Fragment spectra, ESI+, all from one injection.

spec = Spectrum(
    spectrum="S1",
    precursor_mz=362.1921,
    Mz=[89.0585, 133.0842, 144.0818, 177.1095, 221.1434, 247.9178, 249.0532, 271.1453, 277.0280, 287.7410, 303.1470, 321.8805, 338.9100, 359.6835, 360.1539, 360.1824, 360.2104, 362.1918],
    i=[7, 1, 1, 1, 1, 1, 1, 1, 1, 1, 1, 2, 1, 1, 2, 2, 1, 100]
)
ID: Fragments with one fitting formula: 89.0585 C4H9O2+. Retention time: 2.3 min.

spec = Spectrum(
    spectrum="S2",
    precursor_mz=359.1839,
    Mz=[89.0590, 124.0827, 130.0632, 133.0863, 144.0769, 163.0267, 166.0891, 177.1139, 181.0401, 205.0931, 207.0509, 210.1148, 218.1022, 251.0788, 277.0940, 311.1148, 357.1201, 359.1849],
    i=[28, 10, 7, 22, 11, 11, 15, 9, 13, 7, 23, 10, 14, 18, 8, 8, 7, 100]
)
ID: Ion formula probably C21H27O5+. This scan alone may not settle the call. Retention time: 2.3 min.

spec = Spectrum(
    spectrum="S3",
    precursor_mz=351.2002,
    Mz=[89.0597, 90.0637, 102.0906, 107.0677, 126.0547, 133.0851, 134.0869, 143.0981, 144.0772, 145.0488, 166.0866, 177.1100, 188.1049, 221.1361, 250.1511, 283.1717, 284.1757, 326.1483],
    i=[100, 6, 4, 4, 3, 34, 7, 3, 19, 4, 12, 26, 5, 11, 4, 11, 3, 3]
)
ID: Ion formula probably C16H31O8+. This scan alone may not settle the call. (p = 0.50). Retention time: 2.3 min.
Peak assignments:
  145.0488 C6H9O4+
  133.0851 C6H13O3+
  89.0597 C4H9O2+

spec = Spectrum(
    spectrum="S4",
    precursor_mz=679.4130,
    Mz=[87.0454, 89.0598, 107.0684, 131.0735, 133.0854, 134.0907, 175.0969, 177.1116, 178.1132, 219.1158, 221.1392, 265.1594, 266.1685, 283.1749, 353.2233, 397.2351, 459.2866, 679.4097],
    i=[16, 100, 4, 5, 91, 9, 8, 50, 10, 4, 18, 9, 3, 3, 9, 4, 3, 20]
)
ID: [M+H]+ of C30H62O16; best candidate, uncertain: HO-PEG15-OH, OCCOCCOCCOCCOCCOCCOCCOCCOCCOCCOCCOCCOCCOCCOCCO. Class: Organooxygen compounds. (p = 0.68). Retention time: 2.4 min.
Chance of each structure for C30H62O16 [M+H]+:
  HO-PEG15-OH, OCCOCCOCCOCCOCCOCCOCCOCCOCCOCCOCCOCCOCCOCCOCCO 68%
  other 32%
Peak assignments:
  679.4097 precursor
  265.1594 C19H21O+
  221.1392 C10H21O5+
  219.1158 C17H15+
  177.1116 C8H17O4+
  175.0969 C8H15O4+
  133.0854 C6H13O3+
  89.0598 C4H9O2+

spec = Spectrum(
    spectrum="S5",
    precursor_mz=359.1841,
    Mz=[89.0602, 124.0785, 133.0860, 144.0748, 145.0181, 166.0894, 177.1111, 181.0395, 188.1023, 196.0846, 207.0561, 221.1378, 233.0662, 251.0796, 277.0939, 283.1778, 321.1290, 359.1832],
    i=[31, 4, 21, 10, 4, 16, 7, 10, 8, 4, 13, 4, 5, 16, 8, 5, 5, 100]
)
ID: Ion formula probably C21H27O5+. This scan alone may not settle the call. Retention time: 2.4 min.

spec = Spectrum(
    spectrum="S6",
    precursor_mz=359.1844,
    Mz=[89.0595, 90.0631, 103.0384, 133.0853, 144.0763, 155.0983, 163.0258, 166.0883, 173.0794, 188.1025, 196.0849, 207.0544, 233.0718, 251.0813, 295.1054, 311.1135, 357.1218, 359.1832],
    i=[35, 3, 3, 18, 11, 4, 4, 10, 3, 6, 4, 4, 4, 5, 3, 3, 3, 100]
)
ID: Fragments with one fitting formula: 144.0763 C5H10N3O2+, 103.0384 C4H7O3+, 89.0595 C4H9O2+. Retention time: 2.4 min.

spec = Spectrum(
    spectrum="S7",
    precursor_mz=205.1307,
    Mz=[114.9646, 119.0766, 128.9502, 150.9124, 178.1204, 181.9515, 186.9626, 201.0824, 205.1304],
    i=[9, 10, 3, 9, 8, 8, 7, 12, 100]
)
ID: Ion formula C10H18N2NaO+; adduct and structure open. Another ion of the same compound would help confirm this. Retention time: 2.4 min.

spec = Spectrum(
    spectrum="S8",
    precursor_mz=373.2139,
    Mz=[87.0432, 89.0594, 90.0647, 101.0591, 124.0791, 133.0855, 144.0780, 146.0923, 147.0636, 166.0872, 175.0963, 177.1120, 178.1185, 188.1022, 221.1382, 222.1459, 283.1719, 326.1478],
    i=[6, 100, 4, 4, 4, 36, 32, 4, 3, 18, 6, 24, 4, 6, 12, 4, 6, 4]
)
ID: Reads as magnesium adduct ion (MgC11H33N4O8+). (p = 0.58). Retention time: 2.4 min.

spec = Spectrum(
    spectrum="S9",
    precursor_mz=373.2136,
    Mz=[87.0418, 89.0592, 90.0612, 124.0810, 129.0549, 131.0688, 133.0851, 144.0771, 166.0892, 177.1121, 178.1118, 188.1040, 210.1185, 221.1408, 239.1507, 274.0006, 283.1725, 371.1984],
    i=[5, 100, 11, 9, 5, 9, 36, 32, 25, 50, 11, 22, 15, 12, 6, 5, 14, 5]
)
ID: Reads as magnesium adduct ion (MgC11H33N4O8+). (p = 0.58). Retention time: 2.4 min.

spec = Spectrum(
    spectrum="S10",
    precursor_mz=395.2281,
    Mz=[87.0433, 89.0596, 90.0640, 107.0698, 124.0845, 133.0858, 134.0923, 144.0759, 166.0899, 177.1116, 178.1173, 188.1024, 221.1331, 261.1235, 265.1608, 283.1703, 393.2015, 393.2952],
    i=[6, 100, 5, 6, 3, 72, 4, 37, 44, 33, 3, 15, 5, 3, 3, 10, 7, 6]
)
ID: Ion formula probably C18H35O9+. This scan alone may not settle the call. (p = 0.70). Retention time: 2.4 min.
Peak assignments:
  177.1116 C8H17O4+
  133.0858 C6H13O3+
  107.0698 C4H11O3+
  89.0596 C4H9O2+
  87.0433 C4H7O2+

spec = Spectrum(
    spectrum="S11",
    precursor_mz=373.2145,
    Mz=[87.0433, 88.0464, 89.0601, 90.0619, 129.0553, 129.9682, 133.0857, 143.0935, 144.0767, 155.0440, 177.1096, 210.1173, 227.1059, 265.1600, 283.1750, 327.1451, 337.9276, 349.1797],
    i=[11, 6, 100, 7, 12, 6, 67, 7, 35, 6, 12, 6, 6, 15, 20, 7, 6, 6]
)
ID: Fragments with one fitting formula: 155.0440 C6H7N2O3+, 89.0601 C4H9O2+, 87.0433 C4H7O2+. Retention time: 2.4 min.

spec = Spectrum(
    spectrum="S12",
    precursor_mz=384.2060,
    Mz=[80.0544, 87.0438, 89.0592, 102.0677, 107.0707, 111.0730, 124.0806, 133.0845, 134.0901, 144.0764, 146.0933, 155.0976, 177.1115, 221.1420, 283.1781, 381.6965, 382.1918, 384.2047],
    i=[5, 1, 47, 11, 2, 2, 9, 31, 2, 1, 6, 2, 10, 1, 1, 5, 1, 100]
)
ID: Fragments with one fitting formula: 107.0707 C4H11O3+, 89.0592 C4H9O2+. Retention time: 2.4 min.

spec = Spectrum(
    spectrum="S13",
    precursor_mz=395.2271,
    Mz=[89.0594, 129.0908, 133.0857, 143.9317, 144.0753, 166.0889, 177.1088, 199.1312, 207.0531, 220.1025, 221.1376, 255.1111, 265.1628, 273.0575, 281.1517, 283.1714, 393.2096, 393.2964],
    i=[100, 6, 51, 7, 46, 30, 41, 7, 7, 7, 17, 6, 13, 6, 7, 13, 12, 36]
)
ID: Ion formula probably C18H35O9+. This scan alone may not settle the call. (p = 0.71). Retention time: 2.5 min.
Peak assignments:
  265.1628 C12H25O6+
  221.1376 C10H21O5+
  199.1312 C11H19O3+
  133.0857 C6H13O3+
  129.0908 C7H13O2+
  89.0594 C4H9O2+

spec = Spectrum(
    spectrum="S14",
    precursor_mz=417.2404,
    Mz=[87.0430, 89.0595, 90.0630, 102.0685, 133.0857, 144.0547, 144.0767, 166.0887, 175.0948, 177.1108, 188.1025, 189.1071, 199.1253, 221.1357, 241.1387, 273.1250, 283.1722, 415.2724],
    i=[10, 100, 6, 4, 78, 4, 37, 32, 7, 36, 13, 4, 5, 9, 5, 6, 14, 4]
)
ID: Reads as magnesium adduct ion (MgC13H37N4O9+). (p = 0.59). Retention time: 2.5 min.

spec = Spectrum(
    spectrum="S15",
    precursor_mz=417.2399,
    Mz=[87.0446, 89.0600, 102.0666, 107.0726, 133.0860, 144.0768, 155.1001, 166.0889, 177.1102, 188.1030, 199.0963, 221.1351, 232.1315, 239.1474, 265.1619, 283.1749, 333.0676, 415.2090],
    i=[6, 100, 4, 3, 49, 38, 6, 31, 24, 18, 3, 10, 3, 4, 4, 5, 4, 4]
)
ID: Fragments with one fitting formula: 133.0860 C6H13O3+, 89.0600 C4H9O2+, 87.0446 C4H7O2+. Retention time: 2.5 min.

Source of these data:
Source: Homo sapiens
Instrument: maXis
Extract: 90% ethanol-water
Material: feces (swab extract)
Dataset: AMG Veg 500 09222016
